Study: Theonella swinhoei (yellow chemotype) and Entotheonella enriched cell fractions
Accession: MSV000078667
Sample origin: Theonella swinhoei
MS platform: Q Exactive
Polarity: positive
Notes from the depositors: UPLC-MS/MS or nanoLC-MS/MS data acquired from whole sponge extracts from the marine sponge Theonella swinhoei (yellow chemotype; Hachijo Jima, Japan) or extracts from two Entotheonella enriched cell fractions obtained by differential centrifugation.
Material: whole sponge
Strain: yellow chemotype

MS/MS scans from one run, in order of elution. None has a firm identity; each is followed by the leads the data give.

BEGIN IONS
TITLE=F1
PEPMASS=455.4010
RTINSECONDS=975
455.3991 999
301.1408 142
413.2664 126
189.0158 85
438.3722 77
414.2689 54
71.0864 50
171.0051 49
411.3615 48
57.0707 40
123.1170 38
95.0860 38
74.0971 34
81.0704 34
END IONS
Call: Low-mass fragments fit 123.1170 C9H15+, 95.0860 C7H11+, 81.0704 C6H9+, 74.0971 C4H12N+, 71.0864 C5H11+, 57.0707 C4H9+.

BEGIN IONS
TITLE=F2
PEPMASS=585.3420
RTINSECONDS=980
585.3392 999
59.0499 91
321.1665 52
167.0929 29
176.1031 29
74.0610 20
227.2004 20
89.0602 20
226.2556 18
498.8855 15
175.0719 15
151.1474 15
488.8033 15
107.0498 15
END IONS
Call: Low-mass fragments fit 107.0498 C7H7O+, 89.0602 C4H9O2+, 74.0610 C3H8NO+, 59.0499 C3H7O+. Often a marker: 89.0602 (polyethylene glycol unit); isomers are possible.

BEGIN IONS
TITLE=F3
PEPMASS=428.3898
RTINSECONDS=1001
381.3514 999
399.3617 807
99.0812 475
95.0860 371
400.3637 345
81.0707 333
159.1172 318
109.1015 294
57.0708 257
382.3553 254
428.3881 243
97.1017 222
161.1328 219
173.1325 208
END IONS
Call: Low-mass fragments fit 173.1325 C13H17+, 161.1328 C12H17+, 159.1172 C12H15+, 109.1015 C8H13+, 99.0812 C6H11O+, 97.1017 C7H13+, 95.0860 C7H11+, 81.0707 C6H9+.

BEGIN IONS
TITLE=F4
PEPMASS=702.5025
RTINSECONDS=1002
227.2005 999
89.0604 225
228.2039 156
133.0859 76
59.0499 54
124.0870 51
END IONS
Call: Fragment formulas: 227.2005 C14H27O2+, 133.0859 C6H13O3+, 89.0604 C4H9O2+. [M+NH4]+ of C34H68O13; a weak lead is CCCCCCCCCCCC(=O)OCCOCCOCCOCCOCCOCCOCCOCCOCCOCCOCCO or something close to it.
Possible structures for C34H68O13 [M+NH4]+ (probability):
- CCCCCCCCCCCC(=O)OCCOCCOCCOCCOCCOCCOCCOCCOCCOCCOCCO 0.69
- none of these 0.31

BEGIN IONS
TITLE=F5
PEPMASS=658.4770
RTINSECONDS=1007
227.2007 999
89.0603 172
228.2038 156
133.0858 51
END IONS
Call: Assigned ions: 227.2007 C14H27O2+, 133.0858 C6H13O3+, 89.0603 C4H9O2+. [M+NH4]+ of C32H64O12; a weak lead is CCCCCCCCCCCC(=O)OCCOCCOCCOCCOCCOCCOCCOCCOCCOCCO or something close to it.
Possible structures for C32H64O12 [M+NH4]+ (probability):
- CCCCCCCCCCCC(=O)OCCOCCOCCOCCOCCOCCOCCOCCOCCOCCO 0.56
- none of these 0.44

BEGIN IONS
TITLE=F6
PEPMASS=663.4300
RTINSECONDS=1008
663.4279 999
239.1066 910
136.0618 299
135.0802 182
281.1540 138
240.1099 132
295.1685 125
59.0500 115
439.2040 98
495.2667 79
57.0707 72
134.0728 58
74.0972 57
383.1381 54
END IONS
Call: [M+Na]+ of C32H64O12; a weak lead is CCCCCCCCCCCC(=O)OCCOCCOCCOCCOCCOCCOCCOCCOCCOCCO or something close to it. Class: Fatty Acyls. Another ion of the same compound would help confirm this.

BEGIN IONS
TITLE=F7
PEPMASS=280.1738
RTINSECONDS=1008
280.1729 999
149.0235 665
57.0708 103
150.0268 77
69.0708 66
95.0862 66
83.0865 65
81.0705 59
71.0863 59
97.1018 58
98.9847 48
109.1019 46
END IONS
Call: Low-mass fragments fit 109.1019 C8H13+, 97.1018 C7H13+, 95.0862 C7H11+, 83.0865 C6H11+, 81.0705 C6H9+, 71.0863 C5H11+, 69.0708 C5H9+.

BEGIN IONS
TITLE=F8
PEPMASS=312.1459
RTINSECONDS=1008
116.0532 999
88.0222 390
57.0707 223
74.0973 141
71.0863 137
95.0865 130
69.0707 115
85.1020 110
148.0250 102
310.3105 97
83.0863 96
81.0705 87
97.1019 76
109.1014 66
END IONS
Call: Fragments: 116.0532 C5H10NS+, 88.0222 C3H6NS+, 74.0973 C4H12N+, 57.0707 C4H9+. Ion formula probably C16H26NOS2+.

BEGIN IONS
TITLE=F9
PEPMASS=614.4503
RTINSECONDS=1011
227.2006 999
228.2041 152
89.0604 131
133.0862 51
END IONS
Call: [M+NH4]+ of C30H60O11; a weak lead is CCCCCCCCCCCC(=O)OCCOCCOCCOCCOCCOCCOCCOCCOCCO or something close to it.
Possible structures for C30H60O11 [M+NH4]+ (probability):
- CCCCCCCCCCCC(=O)OCCOCCOCCOCCOCCOCCOCCOCCOCCO 0.49
- none of these 0.51

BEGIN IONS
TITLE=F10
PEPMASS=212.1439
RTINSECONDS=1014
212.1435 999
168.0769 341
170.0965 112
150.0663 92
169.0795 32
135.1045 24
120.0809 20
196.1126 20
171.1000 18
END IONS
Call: Precursor loses C3H6 to 170.0965. The ion is C15H18N+.

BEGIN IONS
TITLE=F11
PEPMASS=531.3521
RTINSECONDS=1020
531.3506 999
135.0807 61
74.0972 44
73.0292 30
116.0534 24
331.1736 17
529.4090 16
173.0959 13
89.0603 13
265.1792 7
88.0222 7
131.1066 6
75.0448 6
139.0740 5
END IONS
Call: Ion formula probably C26H52NaO9+. Another ion of the same compound would help confirm this.

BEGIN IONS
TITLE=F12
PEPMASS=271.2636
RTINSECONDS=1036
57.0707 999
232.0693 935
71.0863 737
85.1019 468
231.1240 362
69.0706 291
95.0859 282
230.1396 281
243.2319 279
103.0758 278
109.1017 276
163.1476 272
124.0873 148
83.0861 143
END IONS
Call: Precursor loses C2H4 to 243.2319. Assigned ions: 71.0863 C5H11+, 57.0707 C4H9+. C17H35O2+; most likely C17H34O2 as [M+H]+. No structure assigned.

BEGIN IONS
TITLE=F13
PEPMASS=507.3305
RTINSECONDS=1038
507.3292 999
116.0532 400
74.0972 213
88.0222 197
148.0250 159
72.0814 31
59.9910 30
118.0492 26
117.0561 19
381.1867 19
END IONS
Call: The ion is C27H48NaO7+. Another ion of the same compound would help confirm this.

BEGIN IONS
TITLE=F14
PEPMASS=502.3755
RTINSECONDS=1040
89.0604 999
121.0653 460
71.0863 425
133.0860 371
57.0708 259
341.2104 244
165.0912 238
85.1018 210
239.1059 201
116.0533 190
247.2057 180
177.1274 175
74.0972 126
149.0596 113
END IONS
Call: Peaks explained: 121.0653 C8H9O+, 71.0863 C5H11+, 57.0708 C4H9+. [M+NH4]+ of C27H48O7; a weak lead is CCCCCCCCCc1ccc(OCCOCCOCCOCCOCCOCCO)cc1 or something close to it. Class: Phenol ethers.
Possible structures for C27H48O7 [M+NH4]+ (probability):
- CCCCCCCCCc1ccc(OCCOCCOCCOCCOCCOCCO)cc1 0.22
- CCCCCCC(C)(C)c1ccc(OCCOCCOCCOCCOCCOCCO)cc1 0.15
- CCCCCCCCCc1ccccc1OCCOCCOCCOCCOCCOCCO 0.05
- none of these 0.58

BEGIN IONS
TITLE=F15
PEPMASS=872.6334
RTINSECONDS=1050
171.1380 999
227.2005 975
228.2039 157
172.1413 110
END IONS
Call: [M+NH4]+ of C44H86O15; probably CCCCCCCCCCCC(=O)OCCOCCOCCOCCOCCOCCOCCOCCOCCOCCOCCOCCOC(=O)CCCCCCC or a near isomer.
Possible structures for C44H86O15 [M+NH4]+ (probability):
- CCCCCCCCCCCC(=O)OCCOCCOCCOCCOCCOCCOCCOCCOCCOCCOCCOCCOC(=O)CCCCCCC 0.75
- CCCCCCCCCCCC(=O)OCCOCCOCCOCCOCCOCCOCCOCCOCCOCCOCCOCCOC(=O)C(CC)CCCC 0.03
- none of these 0.22

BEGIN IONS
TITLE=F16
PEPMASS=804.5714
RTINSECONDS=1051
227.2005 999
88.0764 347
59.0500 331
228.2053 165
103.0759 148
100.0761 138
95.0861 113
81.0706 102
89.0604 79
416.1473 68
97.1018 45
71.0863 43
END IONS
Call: Ion formula probably C39H82NO15+.

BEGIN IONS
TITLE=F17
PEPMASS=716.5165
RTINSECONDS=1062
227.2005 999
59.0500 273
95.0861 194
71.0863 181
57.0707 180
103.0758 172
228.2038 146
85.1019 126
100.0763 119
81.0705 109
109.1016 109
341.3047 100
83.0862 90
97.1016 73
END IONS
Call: C35H74NO13+; most likely C35H70O13 as [M+NH4]+. No structure assigned.
Possible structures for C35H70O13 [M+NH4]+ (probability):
- CCCCCCCCCCCC(=O)OCCOCCOCCOCCOCCOCCOCCOCCOCCOCCOCCOC 0.60
- none of these 0.40

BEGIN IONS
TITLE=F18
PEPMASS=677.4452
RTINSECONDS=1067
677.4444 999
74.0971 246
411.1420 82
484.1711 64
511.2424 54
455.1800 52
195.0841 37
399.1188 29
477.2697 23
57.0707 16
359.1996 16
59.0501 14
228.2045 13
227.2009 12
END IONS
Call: The ion is C33H66NaO12+. Another ion of the same compound would help confirm this.

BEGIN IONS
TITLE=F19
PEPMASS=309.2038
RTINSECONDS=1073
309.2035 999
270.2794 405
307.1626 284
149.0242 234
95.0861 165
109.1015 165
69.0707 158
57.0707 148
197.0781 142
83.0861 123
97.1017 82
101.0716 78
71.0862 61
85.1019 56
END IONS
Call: Ion formula probably C16H30NaO4+. A better scan would help confirm this.

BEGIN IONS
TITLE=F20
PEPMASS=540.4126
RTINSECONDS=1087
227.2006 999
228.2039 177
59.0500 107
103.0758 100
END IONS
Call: [M+NH4]+ of C27H54O9; a weak lead is CCCCCCCCCCCC(=O)OCCOCCOCCOCCOCCOCCOCCOC or something close to it. Class: Fatty Acyls.
Possible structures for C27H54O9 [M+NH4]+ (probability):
- CCCCCCCCCCCC(=O)OCCOCCOCCOCCOCCOCCOCCOC 0.50
- none of these 0.50

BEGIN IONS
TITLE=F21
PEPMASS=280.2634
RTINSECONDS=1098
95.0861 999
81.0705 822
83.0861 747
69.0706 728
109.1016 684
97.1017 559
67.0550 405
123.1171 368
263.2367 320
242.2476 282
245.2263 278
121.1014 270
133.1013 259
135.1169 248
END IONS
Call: Precursor loses NH3 to 263.2367, H2O + NH3 to 245.2263. Fragments: 95.0861 C7H11+, 83.0861 C6H11+, 81.0705 C6H9+, 69.0706 C5H9+. Tentatively the lipid FA 18:2 amide (C18H33NO, [M+H]+).

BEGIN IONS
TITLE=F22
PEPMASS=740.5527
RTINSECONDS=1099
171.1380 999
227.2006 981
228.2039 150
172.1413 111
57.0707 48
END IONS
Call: Fragments: 227.2006 C14H27O2+, 171.1380 C10H19O2+, 57.0707 C4H9+. [M+NH4]+ of C38H74O12; probably CCCCCCCCCCCC(=O)OCCOCCOCCOCCOCCOCCOCCOCCOCCOC(=O)CCCCCCC or a near isomer. Class: Glycerolipids.
Possible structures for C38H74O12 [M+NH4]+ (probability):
- CCCCCCCCCCCC(=O)OCCOCCOCCOCCOCCOCCOCCOCCOCCOC(=O)CCCCCCC 0.72
- CCCCCCCCCCCC(=O)OCCOCCOCCOCCOCCOCCOCCOCCOCCOC(=O)C(CC)CCCC 0.06
- none of these 0.22

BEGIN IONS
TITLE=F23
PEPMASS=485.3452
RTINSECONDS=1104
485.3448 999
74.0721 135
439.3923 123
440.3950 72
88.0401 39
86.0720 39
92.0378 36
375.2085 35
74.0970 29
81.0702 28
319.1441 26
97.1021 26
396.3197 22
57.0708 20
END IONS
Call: Ion formula probably C25H50NaO7+. Another ion of the same compound would help confirm this.

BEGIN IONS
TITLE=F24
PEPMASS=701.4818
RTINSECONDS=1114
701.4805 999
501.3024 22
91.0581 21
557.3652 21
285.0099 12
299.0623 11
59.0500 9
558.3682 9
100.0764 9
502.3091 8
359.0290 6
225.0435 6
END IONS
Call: The ion is C36H70NaO11+. Another ion of the same compound would help confirm this.

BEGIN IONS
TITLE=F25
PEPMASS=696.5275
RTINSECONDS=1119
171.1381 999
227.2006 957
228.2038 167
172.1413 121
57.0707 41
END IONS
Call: [M+NH4]+ of C36H70O11; a weak lead is CCCCCCCCCCCC(=O)OCCOCCOCCOCCOCCOCCOCCOCCOC(=O)CCCCCCC or something close to it. Class: Fatty Acyls.
Possible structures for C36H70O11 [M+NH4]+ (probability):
- CCCCCCCCCCCC(=O)OCCOCCOCCOCCOCCOCCOCCOCCOC(=O)CCCCCCC 0.58
- CCCCCCCCCCCC(=O)OCCOCCOCCOCCOCCOCCOCCOCCOC(=O)C(CC)CCCC 0.13
- none of these 0.29

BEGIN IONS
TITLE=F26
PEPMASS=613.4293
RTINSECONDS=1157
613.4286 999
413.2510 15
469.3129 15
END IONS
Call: [M+Na]+ of C32H62O9; a weak lead is CCCCCCCCCCCC(=O)OCCOCCOCCOCCOCCOCCOC(=O)CCCCCCC or something close to it. Another ion of the same compound would help confirm this.

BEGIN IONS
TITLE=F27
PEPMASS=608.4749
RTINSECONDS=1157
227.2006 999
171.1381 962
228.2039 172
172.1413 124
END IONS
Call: [M+NH4]+ of C32H62O9; probably CCCCCCCCCCCC(=O)OCCOCCOCCOCCOCCOCCOC(=O)CCCCCCC or a near isomer. Class: Glycerolipids.
Possible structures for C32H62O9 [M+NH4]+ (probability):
- CCCCCCCCCCCC(=O)OCCOCCOCCOCCOCCOCCOC(=O)CCCCCCC 0.75
- CCCCCCCCCCCC(=O)OCCOCCOCCOCCOCCOCCOC(=O)C(CC)CCCC 0.04
- none of these 0.21

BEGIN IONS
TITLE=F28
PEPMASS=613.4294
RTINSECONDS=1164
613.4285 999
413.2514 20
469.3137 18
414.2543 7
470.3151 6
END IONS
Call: [M+Na]+ of C32H62O9; probably CCCCCCCCCCCC(=O)OCCOCCOCCOCCOCCOCCOC(=O)CCCCCCC or a near isomer. Another ion of the same compound would help confirm this.

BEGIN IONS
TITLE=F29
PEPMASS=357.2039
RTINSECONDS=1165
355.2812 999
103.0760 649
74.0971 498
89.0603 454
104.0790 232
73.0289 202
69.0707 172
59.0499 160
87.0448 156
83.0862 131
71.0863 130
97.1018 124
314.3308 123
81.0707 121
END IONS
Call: Low-mass fragments fit 103.0760 C5H11O2+, 89.0603 C4H9O2+, 87.0448 C4H7O2+, 83.0862 C6H11+, 74.0971 C4H12N+, 73.0289 C3H5O2+, 69.0707 C5H9+, 59.0499 C3H7O+. Often a marker: 89.0603 (polyethylene glycol unit); isomers are possible.
